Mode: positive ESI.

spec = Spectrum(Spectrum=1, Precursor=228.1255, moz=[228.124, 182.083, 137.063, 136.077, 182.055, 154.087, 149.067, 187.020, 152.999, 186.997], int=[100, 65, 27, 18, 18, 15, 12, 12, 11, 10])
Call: Neutral losses: C2H6O to 182.083, C3H9NO2 to 137.063. Low-mass fragments fit 154.087 C8H12NO2+, 136.077 C8H10NO+. Commonly read as 136.077 (tyrosine immonium), though other structures fit. Observed at 2.1 min.

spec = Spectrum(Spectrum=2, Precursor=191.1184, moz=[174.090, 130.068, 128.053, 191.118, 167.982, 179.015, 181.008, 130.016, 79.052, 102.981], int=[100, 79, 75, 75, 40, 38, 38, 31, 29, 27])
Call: Ion C11H15N2O+, likely [M+H]+ of C11H14N2O; structure open. Observed at 1.2 min.

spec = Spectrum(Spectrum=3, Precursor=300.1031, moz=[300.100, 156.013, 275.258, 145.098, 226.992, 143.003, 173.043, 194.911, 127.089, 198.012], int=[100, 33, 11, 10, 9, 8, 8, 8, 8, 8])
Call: Tentative composition C12H18N3O4S+. A better scan would help confirm this. Observed at 0.6 min.

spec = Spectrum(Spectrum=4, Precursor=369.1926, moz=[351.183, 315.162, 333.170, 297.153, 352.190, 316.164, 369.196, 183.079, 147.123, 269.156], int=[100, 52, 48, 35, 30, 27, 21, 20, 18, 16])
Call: Neutral losses: H2O to 351.183, 2 H2O to 333.170, 3 H2O to 315.162. Observed at 0.9 min.

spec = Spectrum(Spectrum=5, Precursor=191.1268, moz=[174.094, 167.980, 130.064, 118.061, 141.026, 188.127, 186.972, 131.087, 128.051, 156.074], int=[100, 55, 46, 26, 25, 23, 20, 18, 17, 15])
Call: No annotation. Observed at 1.2 min.

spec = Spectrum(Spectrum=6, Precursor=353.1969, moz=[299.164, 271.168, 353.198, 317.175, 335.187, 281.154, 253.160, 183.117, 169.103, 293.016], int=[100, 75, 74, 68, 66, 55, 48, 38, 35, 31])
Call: Ion C19H29O6+, likely [M+H]+ of C19H28O6; structure open. Estimated probability 0.80. Observed at 2.2 min.
Annotated peaks: m/z 183.117 C14H15+; m/z 253.160 C18H21O+; m/z 271.168 C18H23O2+ loss of CH6O4; m/z 281.154 C19H21O2+ loss of H8O4; m/z 299.164 C19H23O3+ loss of 3 H2O; m/z 317.175 C19H25O4+ loss of 2 H2O; m/z 335.187 C19H27O5+ loss of H2O; m/z 353.198 C19H29O6+ (precursor)

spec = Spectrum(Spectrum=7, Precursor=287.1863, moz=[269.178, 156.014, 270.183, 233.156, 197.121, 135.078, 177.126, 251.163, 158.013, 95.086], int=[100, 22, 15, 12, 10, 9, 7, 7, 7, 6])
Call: Tentative composition C15H27O5+. This ion alone may not settle the call. Observed at 2.5 min.

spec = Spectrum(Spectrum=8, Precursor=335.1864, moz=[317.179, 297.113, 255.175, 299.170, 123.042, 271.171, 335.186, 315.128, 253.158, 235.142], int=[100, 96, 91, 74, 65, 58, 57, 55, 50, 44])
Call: Neutral losses: CH2O2 + H2O to 271.171. Observed at 2.4 min.

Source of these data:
Source: Homo sapiens
MS platform: impact
Preparation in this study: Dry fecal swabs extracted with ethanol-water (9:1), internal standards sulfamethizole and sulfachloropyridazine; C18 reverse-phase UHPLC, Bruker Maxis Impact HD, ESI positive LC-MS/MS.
Sample metadata: clinical group: healthy; method: C18 reverse phase, ESI positive, Maxis Impact HD; time: day 24; extract: ethanol-water (9:1); material: feces
Dataset: Malawi Legume Study
Tags: Stool, metabolomics
Repository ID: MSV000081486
